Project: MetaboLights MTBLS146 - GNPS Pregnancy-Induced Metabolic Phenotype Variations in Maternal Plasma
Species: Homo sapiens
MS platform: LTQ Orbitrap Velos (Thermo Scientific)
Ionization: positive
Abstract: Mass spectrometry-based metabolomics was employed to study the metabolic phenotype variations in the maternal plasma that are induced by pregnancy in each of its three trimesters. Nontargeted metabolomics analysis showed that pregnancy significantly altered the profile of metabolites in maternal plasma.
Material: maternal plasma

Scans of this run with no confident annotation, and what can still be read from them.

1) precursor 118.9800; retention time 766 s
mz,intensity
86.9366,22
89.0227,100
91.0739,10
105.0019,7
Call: Reads as inorganic or metal-containing ion. This scan alone may not settle the call.

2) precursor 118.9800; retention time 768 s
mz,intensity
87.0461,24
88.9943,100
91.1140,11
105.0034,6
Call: Reads as inorganic or metal-containing ion. This scan alone may not settle the call.

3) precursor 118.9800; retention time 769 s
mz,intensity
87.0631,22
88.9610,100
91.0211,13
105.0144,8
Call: Reads as inorganic or metal-containing ion. This scan alone may not settle the call.

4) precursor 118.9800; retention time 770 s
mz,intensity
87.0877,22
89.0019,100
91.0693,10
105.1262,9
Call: Reads as inorganic or metal-containing ion. This scan alone may not settle the call.

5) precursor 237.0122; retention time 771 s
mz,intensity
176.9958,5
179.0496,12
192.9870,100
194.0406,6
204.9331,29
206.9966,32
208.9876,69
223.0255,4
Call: Reads as inorganic or metal-containing ion. This scan alone may not settle the call.

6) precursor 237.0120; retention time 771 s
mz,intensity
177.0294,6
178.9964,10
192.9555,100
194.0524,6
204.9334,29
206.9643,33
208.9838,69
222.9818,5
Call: Reads as inorganic or metal-containing ion.

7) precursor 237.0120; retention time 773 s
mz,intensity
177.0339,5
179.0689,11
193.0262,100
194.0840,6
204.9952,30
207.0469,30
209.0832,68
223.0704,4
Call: Reads as inorganic or metal-containing ion. This scan alone may not settle the call.

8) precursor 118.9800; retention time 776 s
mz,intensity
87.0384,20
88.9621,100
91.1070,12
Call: Reads as inorganic or metal-containing ion.

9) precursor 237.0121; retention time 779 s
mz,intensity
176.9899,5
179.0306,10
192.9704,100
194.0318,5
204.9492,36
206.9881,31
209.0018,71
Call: Reads as inorganic or metal-containing ion. This scan alone may not settle the call.

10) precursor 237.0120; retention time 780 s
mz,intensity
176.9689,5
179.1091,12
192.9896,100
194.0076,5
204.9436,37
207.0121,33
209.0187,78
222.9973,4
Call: Reads as inorganic or metal-containing ion. This scan alone may not settle the call.

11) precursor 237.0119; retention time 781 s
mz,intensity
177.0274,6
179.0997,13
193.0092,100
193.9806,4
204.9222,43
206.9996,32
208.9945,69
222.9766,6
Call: Reads as inorganic or metal-containing ion. This scan alone may not settle the call.

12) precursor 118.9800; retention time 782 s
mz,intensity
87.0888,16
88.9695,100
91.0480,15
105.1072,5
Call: Reads as inorganic or metal-containing ion. This scan alone may not settle the call.

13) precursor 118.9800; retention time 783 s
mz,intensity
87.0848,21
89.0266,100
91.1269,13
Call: Reads as inorganic or metal-containing ion. This scan alone may not settle the call.

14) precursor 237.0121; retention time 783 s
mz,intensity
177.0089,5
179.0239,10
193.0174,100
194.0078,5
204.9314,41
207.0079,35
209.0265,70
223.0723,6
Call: Reads as inorganic or metal-containing ion. This scan alone may not settle the call.

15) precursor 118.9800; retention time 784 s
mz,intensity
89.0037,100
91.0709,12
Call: Reads as inorganic or metal-containing ion. This scan alone may not settle the call.

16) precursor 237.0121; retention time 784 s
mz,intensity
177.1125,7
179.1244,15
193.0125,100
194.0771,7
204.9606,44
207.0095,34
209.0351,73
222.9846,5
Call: Reads as inorganic or metal-containing ion. This scan alone may not settle the call.

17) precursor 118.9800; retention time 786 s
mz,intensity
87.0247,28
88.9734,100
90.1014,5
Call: Reads as inorganic or metal-containing ion. This scan alone may not settle the call.

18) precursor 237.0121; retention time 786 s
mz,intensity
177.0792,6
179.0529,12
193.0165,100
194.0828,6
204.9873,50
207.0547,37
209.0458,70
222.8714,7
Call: Reads as inorganic or metal-containing ion. This scan alone may not settle the call.

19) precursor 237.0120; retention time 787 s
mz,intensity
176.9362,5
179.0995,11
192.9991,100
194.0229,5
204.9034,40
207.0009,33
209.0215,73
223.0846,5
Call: Reads as inorganic or metal-containing ion. This scan alone may not settle the call.

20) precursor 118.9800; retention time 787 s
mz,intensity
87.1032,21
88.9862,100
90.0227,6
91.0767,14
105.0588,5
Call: Reads as inorganic or metal-containing ion. This scan alone may not settle the call.

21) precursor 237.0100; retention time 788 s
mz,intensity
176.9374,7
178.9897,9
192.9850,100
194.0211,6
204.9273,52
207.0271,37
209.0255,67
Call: Reads as inorganic or metal-containing ion. This scan alone may not settle the call.

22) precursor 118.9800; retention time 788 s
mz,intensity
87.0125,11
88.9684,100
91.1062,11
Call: Reads as inorganic or metal-containing ion. This scan alone may not settle the call.
